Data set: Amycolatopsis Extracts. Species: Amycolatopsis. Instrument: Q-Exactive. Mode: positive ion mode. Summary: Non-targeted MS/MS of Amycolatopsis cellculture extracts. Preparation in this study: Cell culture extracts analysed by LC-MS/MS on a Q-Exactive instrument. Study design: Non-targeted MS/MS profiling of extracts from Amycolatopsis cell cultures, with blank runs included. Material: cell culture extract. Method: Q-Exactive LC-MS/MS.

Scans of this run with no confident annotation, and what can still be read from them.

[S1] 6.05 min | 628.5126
81.070 (12, C6H9+), 83.086 (13, C6H11+), 87.044 (10, C4H7O2+), 89.060 (85), 95.085 (25, C7H11+), 121.065 (29, C8H9O+), 133.086 (57), 135.080 (12, C9H11O+), 165.091 (10, C10H13O2+), 177.113 (9), 277.215 (37, C18H29O2+), 309.277 (65, C20H37O2+), 321.241 (9), 329.171 (33), 330.175 (13), 359.206 (23, C18H31O7+), 471.331 (100, C26H47O7+), 628.516 (85, precursor)
Annotation: Best ion formula, uncertain: C36H70NO7+.
Possible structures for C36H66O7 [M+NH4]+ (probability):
  CCCCCCCCCCOCCOCCOCCOCCOCCOCCOc1ccc(CCCCCCCC)cc1 (0.10)
  something else (0.90)

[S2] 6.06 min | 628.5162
81.070 (24, C6H9+), 89.060 (78), 95.086 (25, C7H11+), 109.101 (20, C8H13+), 121.065 (33, C8H9O+), 133.086 (68), 135.080 (27, C9H11O+), 147.081 (12, C10H11O+), 177.112 (24), 277.216 (30, C18H29O2+), 295.228 (11, C18H31O3+), 309.280 (64, C20H37O2+), 321.241 (23, C20H33O3+), 329.172 (25), 330.175 (25), 359.206 (21, C18H31O7+), 471.332 (100, C26H47O7+), 628.515 (56, precursor)
Annotation: Best ion formula, uncertain: C36H70NO7+.
Possible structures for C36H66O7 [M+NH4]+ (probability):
  CCCCCCCCCCOCCOCCOCCOCCOCCOCCOc1ccc(CCCCCCCC)cc1 (0.10)
  something else (0.90)

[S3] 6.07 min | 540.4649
81.070 (100, C6H9+), 89.060 (39), 93.070 (51, C7H9+), 95.086 (59, C7H11+), 105.070 (37, C8H9+), 107.086 (39, C8H11+), 109.101 (41, C8H13+), 119.086 (43, C9H11+), 121.101 (50, C9H13+), 133.101 (40, C10H13+), 145.101 (38, C11H13+), 157.101 (33, C12H13+), 169.102 (31, C13H13+), 211.148 (39, C16H19+), 271.154 (45, C14H23O5+), 335.274 (32), 383.279 (48, C22H39O5+), 540.460 (43, precursor)
Annotation: Best ion formula, uncertain: C32H62NO5+. A better scan would help confirm this.

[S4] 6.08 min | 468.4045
89.060 (26), 93.070 (5, C7H9+), 121.065 (52, C8H9O+), 133.086 (22), 139.075 (6, C8H11O2+), 147.081 (4, C10H11O+), 165.091 (42, C10H13O2+), 209.117 (4), 227.128 (100, C12H19O4+), 277.216 (5), 339.253 (19, C20H35O4+), 447.347 (3)
Annotation: Best ion formula, uncertain: C28H54NO4+.

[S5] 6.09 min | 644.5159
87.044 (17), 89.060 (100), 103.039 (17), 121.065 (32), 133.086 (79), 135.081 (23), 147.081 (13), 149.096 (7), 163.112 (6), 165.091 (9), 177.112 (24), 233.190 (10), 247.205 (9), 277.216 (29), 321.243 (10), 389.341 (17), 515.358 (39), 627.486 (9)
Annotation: Fragments with one fitting formula: 149.096 C10H13O+, 103.039 C4H7O3+, 89.060 C4H9O2+, 87.044 C4H7O2+.

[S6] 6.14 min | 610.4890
83.086 (7, C6H11+), 85.101 (19, C6H13+), 87.044 (18, C4H7O2+), 89.060 (49), 97.101 (10, C7H13+), 103.039 (100, C4H7O3+), 103.075 (23, C5H11O2+), 131.070 (8, C6H11O3+), 133.086 (20), 147.065 (11, C6H11O4+), 147.101 (7, C7H15O3+), 177.112 (7), 235.117 (6, C10H19O6+), 255.232 (11, C16H31O2+), 283.263 (68, C18H35O2+), 311.294 (11, C20H39O2+), 341.181 (7, C14H29O9+), 341.341 (7, C22H45O2+)
Annotation: Tentatively CCCCCCCCCCCCCCCCCCOCCOCCOCCOCCOCCOCCOCC(=O)O or a related isomer (C32H64O9, [M+NH4]+).
Possible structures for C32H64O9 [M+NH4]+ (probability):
  CCCCCCCCCCCCCCCCCCOCCOCCOCCOCCOCCOCCOCC(=O)O (0.65)
  something else (0.35)

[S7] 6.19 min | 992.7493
83.086 (5, C6H11+), 85.101 (16, C6H13+), 87.044 (20, C4H7O2+), 89.060 (100, C4H9O2+), 97.101 (6, C7H13+), 111.117 (4, C8H15+), 117.091 (12, C6H13O2+), 131.071 (5, C6H11O3+), 133.086 (57, C6H13O3+), 161.117 (3), 175.097 (4), 177.112 (19, C8H17O4+), 221.139 (4, C10H21O5+), 341.344 (3), 447.347 (5, C28H47O4+), 992.740 (4, precursor)
Annotation: Tentatively CCCCCCCCCCCCCCCCCCOCCOCCOCCOCCOCCOCCOCCOCCOCCOCCOCCOCCOCCOCCOCCOCCO or a related isomer (C50H102O17, [M+NH4]+).
Possible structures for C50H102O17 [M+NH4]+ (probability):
  CCCCCCCCCCCCCCCCCCOCCOCCOCCOCCOCCOCCOCCOCCOCCOCCOCCOCCOCCOCCOCCOCCO (0.53)
  CC(C)CCCCCCCCCCCCCCCOCCOCCOCCOCCOCCOCCOCCOCCOCCOCCOCCOCCOCCOCCOCCOCCO (0.04)
  something else (0.43)

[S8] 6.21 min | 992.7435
85.101 (9, C6H13+), 87.044 (9, C4H7O2+), 89.060 (100, C4H9O2+), 91.929 (5), 97.101 (8, C7H13+), 115.860 (6), 117.091 (6, C6H13O2+), 133.086 (50, C6H13O3+), 177.113 (12, C8H17O4+), 254.719 (5), 361.056 (6), 447.342 (6), 563.573 (5), 797.288 (6), 965.007 (6)
Annotation: Tentatively CCCCCCCCCCCCCCCCCCOCCOCCOCCOCCOCCOCCOCCOCCOCCOCCOCCOCCOCCOCCOCCOCCO or a related isomer (C50H102O17, [M+NH4]+).
Possible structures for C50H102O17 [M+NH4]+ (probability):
  CCCCCCCCCCCCCCCCCCOCCOCCOCCOCCOCCOCCOCCOCCOCCOCCOCCOCCOCCOCCOCCOCCO (0.50)
  CC(C)CCCCCCCCCCCCCCCOCCOCCOCCOCCOCCOCCOCCOCCOCCOCCOCCOCCOCCOCCOCCOCCO (0.04)
  something else (0.46)
